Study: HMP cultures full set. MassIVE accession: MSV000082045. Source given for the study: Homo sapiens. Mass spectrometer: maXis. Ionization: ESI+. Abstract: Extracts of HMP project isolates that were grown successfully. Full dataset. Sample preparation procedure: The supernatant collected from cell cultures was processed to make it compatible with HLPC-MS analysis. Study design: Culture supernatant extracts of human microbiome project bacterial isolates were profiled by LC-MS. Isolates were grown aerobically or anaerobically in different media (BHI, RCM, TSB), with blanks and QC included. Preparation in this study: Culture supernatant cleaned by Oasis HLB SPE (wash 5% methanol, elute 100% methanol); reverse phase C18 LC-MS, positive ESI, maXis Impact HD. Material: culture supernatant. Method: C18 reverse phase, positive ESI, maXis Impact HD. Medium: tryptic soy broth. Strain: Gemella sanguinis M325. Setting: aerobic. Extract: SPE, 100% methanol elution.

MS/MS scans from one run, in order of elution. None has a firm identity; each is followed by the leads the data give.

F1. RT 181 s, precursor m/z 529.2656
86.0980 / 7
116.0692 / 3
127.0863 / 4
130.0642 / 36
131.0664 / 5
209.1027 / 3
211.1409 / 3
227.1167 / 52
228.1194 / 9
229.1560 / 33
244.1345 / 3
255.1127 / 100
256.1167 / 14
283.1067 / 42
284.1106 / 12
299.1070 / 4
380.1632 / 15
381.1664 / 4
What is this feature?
Ion formula probably C27H37N4O7+. This ion alone may not settle the call. Estimated probability 0.89.
Peak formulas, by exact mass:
  130.0642 C9H8N+
  227.1167 C14H15N2O+
  229.1560 C14H19N3+•
  255.1127 C15H15N2O2+
  283.1067 C16H15N2O3+
  380.1632 C26H22NO2+ loss of CH15N3O5

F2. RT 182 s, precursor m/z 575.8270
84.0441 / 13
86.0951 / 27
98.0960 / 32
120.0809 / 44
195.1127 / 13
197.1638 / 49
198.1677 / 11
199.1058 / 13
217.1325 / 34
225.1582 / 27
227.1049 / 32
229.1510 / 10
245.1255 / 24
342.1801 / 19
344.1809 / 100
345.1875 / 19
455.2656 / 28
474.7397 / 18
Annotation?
By mass alone: 98.0960 C6H12N+, 86.0951 C5H12N+, 84.0441 C4H6NO+. Commonly read as 86.0951 (leucine or isoleucine immonium), though other structures fit.

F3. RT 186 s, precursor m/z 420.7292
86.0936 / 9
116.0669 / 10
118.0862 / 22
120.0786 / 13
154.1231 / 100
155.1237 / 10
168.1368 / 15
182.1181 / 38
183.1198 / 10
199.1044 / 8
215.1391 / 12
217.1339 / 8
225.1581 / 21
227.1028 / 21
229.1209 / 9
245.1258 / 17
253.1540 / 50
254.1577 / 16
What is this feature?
By mass alone: 154.1231 C9H16NO+, 118.0862 C5H12NO2+.

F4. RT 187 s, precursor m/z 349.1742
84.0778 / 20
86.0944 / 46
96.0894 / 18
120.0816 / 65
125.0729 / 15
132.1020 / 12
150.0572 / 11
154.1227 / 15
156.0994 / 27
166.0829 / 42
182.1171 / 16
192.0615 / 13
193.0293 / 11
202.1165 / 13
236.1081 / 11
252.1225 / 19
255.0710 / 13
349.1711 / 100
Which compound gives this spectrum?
Unassigned.

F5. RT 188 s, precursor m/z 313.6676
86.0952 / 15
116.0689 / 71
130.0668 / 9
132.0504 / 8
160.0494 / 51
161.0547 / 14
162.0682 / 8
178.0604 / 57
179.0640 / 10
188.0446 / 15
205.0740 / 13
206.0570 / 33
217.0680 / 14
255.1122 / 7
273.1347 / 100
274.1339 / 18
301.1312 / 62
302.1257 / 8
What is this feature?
By mass alone: 86.0952 C5H12N+. Commonly read as 86.0952 (leucine or isoleucine immonium), though other structures fit.

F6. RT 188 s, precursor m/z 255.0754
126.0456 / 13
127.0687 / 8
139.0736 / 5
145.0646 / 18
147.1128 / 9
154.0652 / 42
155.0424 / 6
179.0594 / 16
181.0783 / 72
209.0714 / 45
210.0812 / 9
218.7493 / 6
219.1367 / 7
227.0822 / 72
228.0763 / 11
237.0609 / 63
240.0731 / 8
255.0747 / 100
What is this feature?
Ion C14H11N2O3+, likely [M+H]+ of C14H10N2O3; structure open. This scan alone may not settle the call. Estimated probability 0.80.
Peak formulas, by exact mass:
  126.0456 C10H6+•
  145.0646 C10H9O+ loss of C4H2N2O2
  154.0652 C11H8N+ loss of C3H3NO3
  179.0594 C12H7N2+ loss of C2H4O3
  209.0714 C13H9N2O+ loss of CH2O2
  227.0822 C13H11N2O2+ loss of CO
  255.0747 C14H11N2O3+ (precursor)

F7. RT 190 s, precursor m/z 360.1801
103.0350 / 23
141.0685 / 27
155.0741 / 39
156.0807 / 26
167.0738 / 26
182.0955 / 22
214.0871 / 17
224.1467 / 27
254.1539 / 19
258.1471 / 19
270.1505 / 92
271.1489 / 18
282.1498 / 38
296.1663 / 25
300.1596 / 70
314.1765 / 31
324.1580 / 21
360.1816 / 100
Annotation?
Ion C20H26NO5+, likely [M+H]+ of C20H25NO5; structure open. Estimated probability 0.94.
Peak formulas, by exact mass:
  141.0685 C11H9+
  156.0807 C11H10N+
  182.0955 C13H12N+ loss of C7H14O5
  214.0871 C13H12NO2+ loss of C7H14O3
  254.1539 C17H20NO+ loss of C3H6O4
  258.1471 C16H20NO2+ loss of C4H6O3
  282.1498 C18H20NO2+ loss of C2H6O3
  300.1596 C18H22NO3+ loss of C2H4O2
  314.1765 C19H24NO3+ loss of CH2O2
  324.1580 C20H22NO3+ loss of 2 H2O
  360.1816 C20H26NO5+ (precursor)

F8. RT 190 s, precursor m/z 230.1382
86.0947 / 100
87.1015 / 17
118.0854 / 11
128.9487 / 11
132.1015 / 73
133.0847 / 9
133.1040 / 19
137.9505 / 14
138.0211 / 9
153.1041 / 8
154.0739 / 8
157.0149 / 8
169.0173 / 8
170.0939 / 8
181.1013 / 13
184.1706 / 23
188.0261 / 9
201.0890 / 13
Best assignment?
Ion C11H20NO4+, likely [M+H]+ of C11H19NO4; structure open. Much of the strong signal is not assigned to this ion.
